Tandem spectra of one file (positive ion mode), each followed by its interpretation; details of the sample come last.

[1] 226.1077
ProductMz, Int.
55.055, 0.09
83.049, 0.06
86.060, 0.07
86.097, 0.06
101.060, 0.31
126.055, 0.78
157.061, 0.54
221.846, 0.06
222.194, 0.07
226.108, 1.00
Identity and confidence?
Fragment formulas: 126.055 C6H8NO2+, 101.060 C5H9O2+. Best ion formula, uncertain: C11H16NO4+. RT = 2.1 min.
Chance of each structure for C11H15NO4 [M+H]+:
5-(3-hydroxy-2-methyl-4-oxo-1-pyridinyl)pentanoic acid, Cc1c(O)c(=O)ccn1CCCCC(=O)O (0.35)
other (0.65)

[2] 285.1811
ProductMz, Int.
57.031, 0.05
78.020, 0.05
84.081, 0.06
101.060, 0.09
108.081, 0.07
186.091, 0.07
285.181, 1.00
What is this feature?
Ion C14H25N2O4+, likely [M+H]+ of C14H24N2O4; structure open. This scan alone may not settle the call. RT = 2.3 min

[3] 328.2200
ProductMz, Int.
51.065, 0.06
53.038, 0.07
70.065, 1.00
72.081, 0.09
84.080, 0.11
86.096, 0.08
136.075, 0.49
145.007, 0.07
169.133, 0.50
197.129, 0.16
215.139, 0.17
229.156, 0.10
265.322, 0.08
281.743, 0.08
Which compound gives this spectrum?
Ion C16H30N3O4+, likely [M+H]+ of C16H29N3O4; structure open. RT = 2.4 min.
Chance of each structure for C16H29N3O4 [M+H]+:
CCC(C)C(NC(=O)C1CCCN1C(=O)C(N)C(C)C)C(=O)O (0.05)
Diprotin B, CC(C)CC(NC(=O)C1CCCN1C(=O)C(N)C(C)C)C(=O)O (0.05)
Ile-Pro-Val, CCC(C)C(N)C(=O)N1CCCC1C(=O)NC(C(=O)O)C(C)C (0.05)
other (0.85)

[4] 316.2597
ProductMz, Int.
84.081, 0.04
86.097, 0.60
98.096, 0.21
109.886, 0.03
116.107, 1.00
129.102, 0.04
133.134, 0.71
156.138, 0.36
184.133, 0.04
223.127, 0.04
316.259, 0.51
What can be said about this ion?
Low-mass fragments fit 156.138 C9H18NO+, 133.134 C6H17N2O+, 116.107 C6H14NO+, 98.096 C6H12N+, 86.097 C5H12N+. Often a marker: 86.097 (leucine or isoleucine immonium); isomers are possible. Candidate ion formulas, none certain: C16H34N3O3+ 0.24. RT = 2.3 min

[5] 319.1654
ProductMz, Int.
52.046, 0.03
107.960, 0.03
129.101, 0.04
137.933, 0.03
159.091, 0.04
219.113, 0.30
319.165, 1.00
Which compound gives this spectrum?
Best ion formula, uncertain: C17H23N2O4+. RT = 2.2 min

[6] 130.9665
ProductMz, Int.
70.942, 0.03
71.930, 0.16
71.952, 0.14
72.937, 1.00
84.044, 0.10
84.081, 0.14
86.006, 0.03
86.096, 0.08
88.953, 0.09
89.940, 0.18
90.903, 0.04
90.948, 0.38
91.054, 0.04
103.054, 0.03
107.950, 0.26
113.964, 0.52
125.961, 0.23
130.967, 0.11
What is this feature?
Reads as inorganic or metal-containing ion. RT = 2.4 min

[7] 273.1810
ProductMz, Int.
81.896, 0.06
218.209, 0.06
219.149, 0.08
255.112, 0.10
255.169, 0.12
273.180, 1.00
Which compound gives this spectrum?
Neutral losses: 3 H2O to 219.149. Best ion formula, uncertain: C13H25N2O4+. RT = 2.4 min

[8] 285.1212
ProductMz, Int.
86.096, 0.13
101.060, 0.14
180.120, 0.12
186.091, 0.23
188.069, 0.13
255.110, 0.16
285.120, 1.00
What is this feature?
Neutral losses: CH2O to 255.110. Ion C14H18N2NaO3+, likely [M+Na]+ of C14H18N2O3; structure open. This scan alone may not settle the call. RT = 2.3 min

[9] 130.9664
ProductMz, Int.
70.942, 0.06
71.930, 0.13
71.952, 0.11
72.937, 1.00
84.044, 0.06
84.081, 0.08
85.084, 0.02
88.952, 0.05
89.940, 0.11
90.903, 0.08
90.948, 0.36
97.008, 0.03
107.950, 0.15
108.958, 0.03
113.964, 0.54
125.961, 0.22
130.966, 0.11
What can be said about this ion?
Reads as inorganic or metal-containing ion. RT = 2.1 min

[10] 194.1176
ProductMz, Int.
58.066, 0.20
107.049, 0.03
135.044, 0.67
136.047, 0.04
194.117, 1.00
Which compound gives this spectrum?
Neutral losses: C3H9N to 135.044. Main product ions: 135.044 C8H7O2+, 107.049 C7H7O+, 58.066 C3H8N+. [M]+ of C11H16NO2; best candidate, uncertain: (4-carboxyphenyl)methyl-trimethylazanium, C[N+](C)(C)Cc1ccc(C(=O)O)cc1. RT = 2.0 min.
Chance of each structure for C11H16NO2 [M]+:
(4-carboxyphenyl)methyl-trimethylazanium, C[N+](C)(C)Cc1ccc(C(=O)O)cc1 (0.58)
(3-carboxyphenyl)methyl-trimethylazanium, C[N+](C)(C)Cc1cccc(C(=O)O)c1 (0.06)
other (0.36)

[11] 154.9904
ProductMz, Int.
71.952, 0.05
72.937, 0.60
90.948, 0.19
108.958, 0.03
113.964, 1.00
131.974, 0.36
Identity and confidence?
Reads as inorganic or metal-containing ion. RT = 2.2 min

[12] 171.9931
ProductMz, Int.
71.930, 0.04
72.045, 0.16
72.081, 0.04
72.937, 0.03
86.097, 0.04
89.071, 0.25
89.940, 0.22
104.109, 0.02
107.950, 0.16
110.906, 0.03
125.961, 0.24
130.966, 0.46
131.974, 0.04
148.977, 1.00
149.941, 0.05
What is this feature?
Reads as inorganic or metal-containing ion. RT = 2.5 min

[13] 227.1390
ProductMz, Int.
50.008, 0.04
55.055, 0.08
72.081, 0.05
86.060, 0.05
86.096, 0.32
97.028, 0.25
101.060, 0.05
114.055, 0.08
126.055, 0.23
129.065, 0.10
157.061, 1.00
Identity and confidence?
[M+H]+ of C11H18N2O3; best candidate, uncertain: pentobarbital, CCCC(C)C1(CC)C(=O)NC(=O)NC1=O. RT = 2.3 min.
Chance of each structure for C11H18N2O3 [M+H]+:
pentobarbital, CCCC(C)C1(CC)C(=O)NC(=O)NC1=O (0.62)
Amobarbital, CCC1(CCC(C)C)C(=O)N=C(O)NC1=O (0.14)
5-ethyl-5-pentan-3-yl-1,3-diazinane-2,4,6-trione, CCC(CC)C1(CC)C(=O)NC(=O)NC1=O (0.08)
other (0.16)

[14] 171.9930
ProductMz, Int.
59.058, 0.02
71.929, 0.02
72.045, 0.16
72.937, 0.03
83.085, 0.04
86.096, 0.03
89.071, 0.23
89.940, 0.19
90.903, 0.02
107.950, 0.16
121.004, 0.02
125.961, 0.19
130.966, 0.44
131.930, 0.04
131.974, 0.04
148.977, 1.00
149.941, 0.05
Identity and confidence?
Reads as inorganic or metal-containing ion. RT = 2.0 min

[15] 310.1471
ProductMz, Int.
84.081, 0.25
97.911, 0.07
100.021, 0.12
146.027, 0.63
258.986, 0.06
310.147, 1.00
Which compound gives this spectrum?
Best ion formula, uncertain: C16H24NO3S+. RT = 2.1 min

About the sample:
Organism: Rattus
Mass spectrometer: Q Exactive
Preparation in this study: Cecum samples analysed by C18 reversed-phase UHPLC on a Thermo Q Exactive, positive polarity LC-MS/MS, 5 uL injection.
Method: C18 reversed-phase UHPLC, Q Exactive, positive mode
Material: cecum
Dataset: SEED - Rat Cecum
MassIVE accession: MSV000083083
